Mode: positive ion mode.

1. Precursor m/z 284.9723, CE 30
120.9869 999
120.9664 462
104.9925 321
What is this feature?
Likely inorganic or metal-containing ion. The spectrum may be mixed. Retention time: 26.4 min.

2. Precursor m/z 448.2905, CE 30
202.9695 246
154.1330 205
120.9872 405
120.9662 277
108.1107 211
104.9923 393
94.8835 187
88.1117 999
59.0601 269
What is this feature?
Composition C22H42NO8+; not identified further. A better scan would help confirm this. Some main peaks are unassigned, so the spectrum may be mixed. The spectrum may be mixed. Retention time: 26.4 min.

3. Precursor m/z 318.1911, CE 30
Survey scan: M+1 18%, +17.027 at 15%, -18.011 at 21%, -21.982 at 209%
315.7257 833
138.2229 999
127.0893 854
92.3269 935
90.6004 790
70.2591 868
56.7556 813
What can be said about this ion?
Tentative composition C15H28NO6+. A better scan would help confirm this. Some main peaks are unassigned, so the spectrum may be mixed. Retention time: 26.4 min.

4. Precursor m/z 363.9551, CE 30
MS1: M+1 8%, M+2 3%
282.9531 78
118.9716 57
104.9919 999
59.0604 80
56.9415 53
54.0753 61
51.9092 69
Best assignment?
Reads as salt cluster ion (C6H11NO8PNa3K+). A better scan would help confirm this. Retention time: 26.4 min.

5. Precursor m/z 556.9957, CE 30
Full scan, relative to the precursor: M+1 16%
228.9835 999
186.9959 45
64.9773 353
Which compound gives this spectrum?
Likely inorganic or metal-containing ion. Retention time: 26.4 min.

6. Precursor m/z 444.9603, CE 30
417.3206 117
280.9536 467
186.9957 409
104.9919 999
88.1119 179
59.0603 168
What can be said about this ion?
Low-mass fragments fit 88.1119 C5H14N+, 59.0603 C2H7N2+. No confident formula. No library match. The spectrum may be mixed. Retention time: 26.4 min.

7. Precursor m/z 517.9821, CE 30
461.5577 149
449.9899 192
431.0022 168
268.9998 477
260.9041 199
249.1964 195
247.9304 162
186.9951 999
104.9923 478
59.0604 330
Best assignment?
Reads as salt cluster ion (C10H15NO13Na7+). The spectrum may be mixed. Retention time: 26.4 min.

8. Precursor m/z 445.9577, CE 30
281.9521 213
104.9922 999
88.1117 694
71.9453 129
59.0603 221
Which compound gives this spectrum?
Low-mass fragments fit 88.1117 C5H14N+, 59.0603 C2H7N2+. No confident formula. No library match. The spectrum may be mixed. Retention time: 26.4 min.

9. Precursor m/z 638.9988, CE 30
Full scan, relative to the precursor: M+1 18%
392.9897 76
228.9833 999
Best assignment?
Likely inorganic or metal-containing ion. Retention time: 26.4 min.

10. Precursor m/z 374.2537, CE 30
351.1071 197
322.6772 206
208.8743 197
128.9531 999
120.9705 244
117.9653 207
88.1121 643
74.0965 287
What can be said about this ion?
Low-mass fragments fit 88.1121 C5H14N+, 74.0965 C4H12N+. No confident formula. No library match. The spectrum may be mixed. Retention time: 26.4 min.

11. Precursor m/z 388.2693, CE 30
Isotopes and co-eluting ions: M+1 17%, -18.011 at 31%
231.9394 161
100.0989 167
88.1120 999 C5H14N+
59.0604 456
Identity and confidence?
Tentative composition C20H38NO6+. This ion alone may not settle the call. Retention time: 26.4 min.

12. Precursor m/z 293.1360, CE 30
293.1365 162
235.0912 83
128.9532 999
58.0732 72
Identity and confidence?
Tentative composition C14H22NaO5+. This ion alone may not settle the call. Some main peaks are unassigned, so the spectrum may be mixed. The spectrum may be mixed. Retention time: 26.4 min.

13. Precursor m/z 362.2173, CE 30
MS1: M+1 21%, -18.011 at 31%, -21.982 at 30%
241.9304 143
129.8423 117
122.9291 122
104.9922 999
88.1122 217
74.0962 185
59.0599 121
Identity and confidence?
Low-mass fragments fit 88.1122 C5H14N+, 74.0962 C4H12N+, 59.0599 C2H7N2+. No confident formula. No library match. Retention time: 26.4 min.

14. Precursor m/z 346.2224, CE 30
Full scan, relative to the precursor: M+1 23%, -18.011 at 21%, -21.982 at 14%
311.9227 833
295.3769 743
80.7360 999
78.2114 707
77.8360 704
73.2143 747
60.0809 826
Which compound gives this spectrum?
Tentative composition C17H32NO6+. This ion alone may not settle the call. Some main peaks are unassigned, so the spectrum may be mixed. Retention time: 26.4 min.

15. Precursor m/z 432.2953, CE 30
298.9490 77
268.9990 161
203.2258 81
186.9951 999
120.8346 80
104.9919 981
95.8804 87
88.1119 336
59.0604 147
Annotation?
Low-mass fragments fit 88.1119 C5H14N+, 59.0604 C2H7N2+. No confident formula. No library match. The spectrum may be mixed. Retention time: 26.4 min.

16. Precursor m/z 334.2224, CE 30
164.9210 999
139.9464 384
115.0754 479 C6H11O2+
113.0600 555 C6H9O2+
99.0445 504 C5H7O2+
97.0652 675 C6H9O+
Which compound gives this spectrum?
Composition C16H32NO6+; not identified further. A better scan would help confirm this. The spectrum may be mixed. Retention time: 26.4 min.
Candidates for C16H28O6 [M+NH4]+, with the chance of each: CCCCOC1C(C2COC(C)(C)O2)OC2OC(C)(C)OC21 (0.21); not listed (0.79)

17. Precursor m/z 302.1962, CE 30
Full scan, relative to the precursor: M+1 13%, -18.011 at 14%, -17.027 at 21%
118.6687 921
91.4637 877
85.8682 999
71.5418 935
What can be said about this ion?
Tentative composition C15H28NO5+. A better scan would help confirm this. Some main peaks are unassigned, so the spectrum may be mixed. Retention time: 26.4 min.

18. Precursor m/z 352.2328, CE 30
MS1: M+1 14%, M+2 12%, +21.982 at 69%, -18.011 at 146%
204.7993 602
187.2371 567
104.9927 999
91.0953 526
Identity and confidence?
Tentative composition C16H34NO7+. This ion alone may not settle the call. Some main peaks are unassigned, so the spectrum may be mixed. Retention time: 26.4 min.

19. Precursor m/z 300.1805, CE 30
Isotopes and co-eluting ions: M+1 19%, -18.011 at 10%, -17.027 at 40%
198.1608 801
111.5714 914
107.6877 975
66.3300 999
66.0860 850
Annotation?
Composition C15H26NO5+; not identified further. This ion alone may not settle the call. Some main peaks are unassigned, so the spectrum may be mixed. Retention time: 26.4 min.

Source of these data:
Sample origin: Caenorhabditis elegans
MS platform: Thermo Orbitrap ID-X Tribrid
Time: day 1 adult
Material: whole worms (day 1 adults)
Medium: NGM plates with OP50, 51 mM NaCl
Genotype: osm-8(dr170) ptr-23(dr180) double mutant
Method: positive mode lipidomics, C18
Run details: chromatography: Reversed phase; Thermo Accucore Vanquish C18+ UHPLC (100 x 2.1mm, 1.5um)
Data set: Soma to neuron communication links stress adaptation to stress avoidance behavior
